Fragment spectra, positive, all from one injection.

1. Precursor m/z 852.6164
m/z 667.603 / 100% C45H79O3+ | 668.608 / 58% | 184.053 / 13% | 669.611 / 12% | 665.584 / 12% C38H82O6P+ | 85.067 / 9% | 99.085 / 8% | 666.591 / 7% | 428.308 / 6% | 71.049 / 5% C4H7O+ | 127.122 / 4% | 425.292 / 4% | 429.312 / 4% C24H46O4P+ | 133.076 / 4%.
Best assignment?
Best ion formula, uncertain: C48H87NO9P+. RT 8.6 min.

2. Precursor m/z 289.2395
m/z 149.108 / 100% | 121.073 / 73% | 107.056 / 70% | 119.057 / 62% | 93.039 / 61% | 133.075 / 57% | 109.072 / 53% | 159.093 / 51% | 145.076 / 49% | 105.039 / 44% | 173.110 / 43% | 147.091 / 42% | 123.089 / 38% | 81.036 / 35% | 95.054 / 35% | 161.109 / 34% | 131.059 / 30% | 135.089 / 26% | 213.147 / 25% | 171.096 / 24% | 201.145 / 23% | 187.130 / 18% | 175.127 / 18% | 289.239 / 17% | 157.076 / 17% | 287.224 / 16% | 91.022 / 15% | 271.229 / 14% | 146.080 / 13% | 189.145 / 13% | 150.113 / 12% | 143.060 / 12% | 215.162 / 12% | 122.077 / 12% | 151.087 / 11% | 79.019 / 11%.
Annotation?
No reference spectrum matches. No formula scored well. Mass differences fit H2O to 271.229. Small ions: 149.108 C9H13N2+. RT 8.7 min.

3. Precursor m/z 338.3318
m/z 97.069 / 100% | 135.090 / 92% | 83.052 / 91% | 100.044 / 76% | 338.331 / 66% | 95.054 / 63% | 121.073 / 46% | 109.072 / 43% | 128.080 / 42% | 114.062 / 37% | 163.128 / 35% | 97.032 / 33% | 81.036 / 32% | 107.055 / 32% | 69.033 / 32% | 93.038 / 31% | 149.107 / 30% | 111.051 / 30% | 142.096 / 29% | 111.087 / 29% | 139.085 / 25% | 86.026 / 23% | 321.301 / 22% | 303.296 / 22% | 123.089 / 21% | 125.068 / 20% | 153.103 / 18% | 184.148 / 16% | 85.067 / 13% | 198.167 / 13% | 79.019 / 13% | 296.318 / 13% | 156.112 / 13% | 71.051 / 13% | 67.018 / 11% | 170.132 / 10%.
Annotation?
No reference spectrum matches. No formula scored well. Small ions: 67.018 C4H3O+. RT 8.8 min.

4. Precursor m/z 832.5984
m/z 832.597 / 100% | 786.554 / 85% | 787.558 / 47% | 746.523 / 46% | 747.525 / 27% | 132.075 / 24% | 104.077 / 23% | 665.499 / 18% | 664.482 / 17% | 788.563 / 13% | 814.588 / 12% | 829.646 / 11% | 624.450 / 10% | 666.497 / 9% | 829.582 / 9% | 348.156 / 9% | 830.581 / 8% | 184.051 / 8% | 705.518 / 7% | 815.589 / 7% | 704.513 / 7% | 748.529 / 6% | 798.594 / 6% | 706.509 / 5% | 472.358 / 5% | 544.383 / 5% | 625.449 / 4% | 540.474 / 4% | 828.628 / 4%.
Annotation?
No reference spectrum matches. No formula scored well. Mass differences fit H2O to 814.588, C2H6O to 786.554. RT 8.9 min.

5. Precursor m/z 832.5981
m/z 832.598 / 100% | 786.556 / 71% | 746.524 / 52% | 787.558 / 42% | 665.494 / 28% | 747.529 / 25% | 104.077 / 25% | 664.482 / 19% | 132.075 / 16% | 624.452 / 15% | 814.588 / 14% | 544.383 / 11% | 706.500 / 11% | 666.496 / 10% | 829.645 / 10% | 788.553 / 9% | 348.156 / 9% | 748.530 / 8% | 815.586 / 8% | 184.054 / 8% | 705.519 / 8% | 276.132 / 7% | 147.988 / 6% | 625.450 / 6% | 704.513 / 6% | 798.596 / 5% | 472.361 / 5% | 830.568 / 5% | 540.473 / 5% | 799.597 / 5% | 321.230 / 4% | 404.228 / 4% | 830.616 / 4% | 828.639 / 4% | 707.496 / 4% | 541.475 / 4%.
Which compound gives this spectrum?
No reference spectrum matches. No formula scored well. Mass differences fit H2O to 814.588, C2H6O to 786.556. RT 9.0 min.

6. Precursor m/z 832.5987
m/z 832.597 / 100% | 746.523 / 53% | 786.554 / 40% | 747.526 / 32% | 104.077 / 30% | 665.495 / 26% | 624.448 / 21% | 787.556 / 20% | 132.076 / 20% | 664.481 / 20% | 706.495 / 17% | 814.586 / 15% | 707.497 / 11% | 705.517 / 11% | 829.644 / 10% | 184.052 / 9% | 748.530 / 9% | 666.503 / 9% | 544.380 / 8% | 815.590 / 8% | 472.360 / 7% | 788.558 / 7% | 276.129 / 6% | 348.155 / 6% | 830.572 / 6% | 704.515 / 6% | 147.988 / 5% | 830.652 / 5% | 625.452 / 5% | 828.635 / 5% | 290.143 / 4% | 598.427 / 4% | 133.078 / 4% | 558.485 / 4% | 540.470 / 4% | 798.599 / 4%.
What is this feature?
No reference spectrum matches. No formula scored well. Mass differences fit H2O to 814.586, C2H6O to 786.554. RT 9.0 min.

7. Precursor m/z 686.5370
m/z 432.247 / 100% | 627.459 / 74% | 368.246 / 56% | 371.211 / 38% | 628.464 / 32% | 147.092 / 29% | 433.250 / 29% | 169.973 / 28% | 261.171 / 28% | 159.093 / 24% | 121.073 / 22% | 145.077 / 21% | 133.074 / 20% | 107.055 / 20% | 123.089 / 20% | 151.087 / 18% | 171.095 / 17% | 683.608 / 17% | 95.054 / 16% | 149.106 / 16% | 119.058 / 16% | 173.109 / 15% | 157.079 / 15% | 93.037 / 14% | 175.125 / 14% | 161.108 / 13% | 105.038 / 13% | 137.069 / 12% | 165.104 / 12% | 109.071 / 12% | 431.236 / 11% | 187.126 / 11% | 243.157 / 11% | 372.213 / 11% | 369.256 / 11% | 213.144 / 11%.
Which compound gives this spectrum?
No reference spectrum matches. No formula scored well. Small ions: 161.108 C10H13N2+, 151.087 C8H11N2O+. RT 9.0 min.

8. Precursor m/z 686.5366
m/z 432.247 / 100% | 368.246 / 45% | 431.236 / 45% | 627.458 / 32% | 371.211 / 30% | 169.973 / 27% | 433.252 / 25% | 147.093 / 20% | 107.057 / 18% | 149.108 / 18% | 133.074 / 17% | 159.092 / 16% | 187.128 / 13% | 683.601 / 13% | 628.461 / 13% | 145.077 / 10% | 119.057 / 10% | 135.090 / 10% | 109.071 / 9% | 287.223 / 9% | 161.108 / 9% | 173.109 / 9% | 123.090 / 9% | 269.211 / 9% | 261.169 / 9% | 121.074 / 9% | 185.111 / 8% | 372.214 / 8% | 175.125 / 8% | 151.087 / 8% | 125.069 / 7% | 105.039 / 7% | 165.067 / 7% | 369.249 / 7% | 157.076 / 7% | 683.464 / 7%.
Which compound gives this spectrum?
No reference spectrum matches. No formula scored well. Small ions: 157.076 C10H9N2+, 151.087 C8H11N2O+. RT 9.1 min.

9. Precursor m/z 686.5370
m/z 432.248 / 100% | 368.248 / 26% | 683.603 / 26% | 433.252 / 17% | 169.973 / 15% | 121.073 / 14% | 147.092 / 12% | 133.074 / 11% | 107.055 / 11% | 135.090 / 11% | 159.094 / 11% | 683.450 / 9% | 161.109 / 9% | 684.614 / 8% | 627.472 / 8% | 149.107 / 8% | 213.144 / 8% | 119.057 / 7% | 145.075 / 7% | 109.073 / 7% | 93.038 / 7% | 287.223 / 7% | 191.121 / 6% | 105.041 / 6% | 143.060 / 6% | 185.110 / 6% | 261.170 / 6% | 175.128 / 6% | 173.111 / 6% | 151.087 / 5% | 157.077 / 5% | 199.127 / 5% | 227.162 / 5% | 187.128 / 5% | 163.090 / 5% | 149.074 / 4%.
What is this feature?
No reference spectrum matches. No formula scored well. Small ions: 151.087 C8H11N2O+, 149.107 C9H13N2+, 143.060 C9H7N2+. RT 9.1 min.

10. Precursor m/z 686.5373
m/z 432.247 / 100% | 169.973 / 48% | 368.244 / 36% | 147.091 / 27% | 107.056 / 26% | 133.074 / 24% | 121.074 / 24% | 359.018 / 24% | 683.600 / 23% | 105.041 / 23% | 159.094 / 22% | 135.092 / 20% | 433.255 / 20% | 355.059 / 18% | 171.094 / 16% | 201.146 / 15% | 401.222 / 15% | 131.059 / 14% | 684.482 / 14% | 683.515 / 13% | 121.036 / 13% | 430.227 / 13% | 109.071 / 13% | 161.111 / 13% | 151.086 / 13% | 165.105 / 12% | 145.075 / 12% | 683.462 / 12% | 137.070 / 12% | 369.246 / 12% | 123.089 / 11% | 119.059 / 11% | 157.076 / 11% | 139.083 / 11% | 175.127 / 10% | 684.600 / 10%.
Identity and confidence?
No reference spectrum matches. No formula scored well. Small ions: 157.076 C10H9N2+, 151.086 C8H11N2O+, 135.092 C8H11N2+. RT 9.1 min.

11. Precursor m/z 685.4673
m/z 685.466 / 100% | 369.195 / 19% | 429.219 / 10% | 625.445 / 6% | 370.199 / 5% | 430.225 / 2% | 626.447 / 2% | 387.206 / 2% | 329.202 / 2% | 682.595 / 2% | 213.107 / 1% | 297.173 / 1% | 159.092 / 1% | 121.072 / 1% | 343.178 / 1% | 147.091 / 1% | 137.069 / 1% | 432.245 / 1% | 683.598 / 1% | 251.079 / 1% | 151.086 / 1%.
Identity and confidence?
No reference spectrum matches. No formula scored well. Mass differences fit C2H4O2 to 625.445. RT 9.2 min.

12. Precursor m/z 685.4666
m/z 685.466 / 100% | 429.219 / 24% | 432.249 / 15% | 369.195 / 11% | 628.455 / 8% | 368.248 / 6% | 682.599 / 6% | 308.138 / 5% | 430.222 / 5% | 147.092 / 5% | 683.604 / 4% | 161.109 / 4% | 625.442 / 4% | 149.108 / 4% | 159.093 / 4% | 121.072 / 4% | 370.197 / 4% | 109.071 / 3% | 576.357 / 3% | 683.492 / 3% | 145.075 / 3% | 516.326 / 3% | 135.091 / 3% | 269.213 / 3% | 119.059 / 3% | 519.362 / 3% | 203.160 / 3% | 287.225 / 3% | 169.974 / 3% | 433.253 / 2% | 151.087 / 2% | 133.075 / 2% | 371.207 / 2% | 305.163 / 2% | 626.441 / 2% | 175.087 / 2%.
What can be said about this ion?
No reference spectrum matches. No formula scored well. Small ions: 151.087 C8H11N2O+, 149.108 C9H13N2+. RT 9.3 min.

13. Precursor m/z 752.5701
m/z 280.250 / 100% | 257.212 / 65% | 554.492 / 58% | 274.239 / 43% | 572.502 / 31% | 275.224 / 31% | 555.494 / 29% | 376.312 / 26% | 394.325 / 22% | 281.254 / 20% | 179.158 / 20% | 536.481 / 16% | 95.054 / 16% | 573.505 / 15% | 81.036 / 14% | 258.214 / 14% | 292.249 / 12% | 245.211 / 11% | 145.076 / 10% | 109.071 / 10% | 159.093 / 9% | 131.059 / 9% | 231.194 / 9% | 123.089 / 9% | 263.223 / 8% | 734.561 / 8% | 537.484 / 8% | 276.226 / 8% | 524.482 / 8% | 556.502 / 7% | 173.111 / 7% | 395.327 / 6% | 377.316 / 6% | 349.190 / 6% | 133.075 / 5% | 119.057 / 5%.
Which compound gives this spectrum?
Best ion formula, uncertain: C43H78NO9+. This ion alone may not settle the call. RT 9.3 min.

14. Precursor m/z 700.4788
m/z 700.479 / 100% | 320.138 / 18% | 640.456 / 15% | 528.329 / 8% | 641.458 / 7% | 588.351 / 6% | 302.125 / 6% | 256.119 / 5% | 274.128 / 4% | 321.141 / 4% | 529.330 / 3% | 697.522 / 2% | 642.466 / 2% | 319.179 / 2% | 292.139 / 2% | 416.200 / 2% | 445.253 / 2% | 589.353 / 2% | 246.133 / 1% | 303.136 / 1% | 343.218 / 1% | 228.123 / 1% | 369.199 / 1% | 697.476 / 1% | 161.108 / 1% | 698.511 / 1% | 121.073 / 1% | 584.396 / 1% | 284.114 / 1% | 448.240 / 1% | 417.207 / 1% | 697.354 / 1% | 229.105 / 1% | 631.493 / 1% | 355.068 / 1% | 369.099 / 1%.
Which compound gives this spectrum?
Best ion formula, uncertain: C41H66NO8+. This scan alone may not settle the call. RT 9.5 min.

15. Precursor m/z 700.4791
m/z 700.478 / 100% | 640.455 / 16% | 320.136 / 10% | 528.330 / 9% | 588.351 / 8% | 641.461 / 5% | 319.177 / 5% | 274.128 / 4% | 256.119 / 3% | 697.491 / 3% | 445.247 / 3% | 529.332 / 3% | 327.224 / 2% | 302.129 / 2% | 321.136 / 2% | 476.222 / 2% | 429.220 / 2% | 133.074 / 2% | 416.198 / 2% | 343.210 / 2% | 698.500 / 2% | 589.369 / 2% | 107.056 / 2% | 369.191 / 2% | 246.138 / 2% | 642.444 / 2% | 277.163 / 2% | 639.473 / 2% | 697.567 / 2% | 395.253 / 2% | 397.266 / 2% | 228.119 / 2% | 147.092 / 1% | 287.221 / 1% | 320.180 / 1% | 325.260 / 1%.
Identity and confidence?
Best ion formula, uncertain: C41H66NO8+. This scan alone may not settle the call. RT 9.5 min.

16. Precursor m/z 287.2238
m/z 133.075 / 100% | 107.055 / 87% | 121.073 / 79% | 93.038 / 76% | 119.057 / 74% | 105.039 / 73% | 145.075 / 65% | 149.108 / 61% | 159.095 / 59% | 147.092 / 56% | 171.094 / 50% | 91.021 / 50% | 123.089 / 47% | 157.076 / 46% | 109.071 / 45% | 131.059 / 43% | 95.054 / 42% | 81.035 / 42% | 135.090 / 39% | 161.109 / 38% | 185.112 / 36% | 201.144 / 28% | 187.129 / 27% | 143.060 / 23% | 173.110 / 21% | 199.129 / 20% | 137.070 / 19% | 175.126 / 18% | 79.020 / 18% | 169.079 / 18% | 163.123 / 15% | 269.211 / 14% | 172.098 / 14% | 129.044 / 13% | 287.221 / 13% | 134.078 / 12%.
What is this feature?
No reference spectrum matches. No formula scored well. Small ions: 163.123 C10H15N2+, 157.076 C10H9N2+, 149.108 C9H13N2+, 143.060 C9H7N2+. RT 9.5 min.

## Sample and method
Sample origin: Sarcophyton trocheliophorum
MS platform: maXis
Setting: KB Channel
Extract: dichloromethane-methanol (1:1)
Method: C18 reverse phase, ESI positive, maXis
Material: soft coral crude extract
Latitude and longitude as deposited: 7.31 N, 134.52 E
Data set: Sarcophyton coral samples from Palau
Tags: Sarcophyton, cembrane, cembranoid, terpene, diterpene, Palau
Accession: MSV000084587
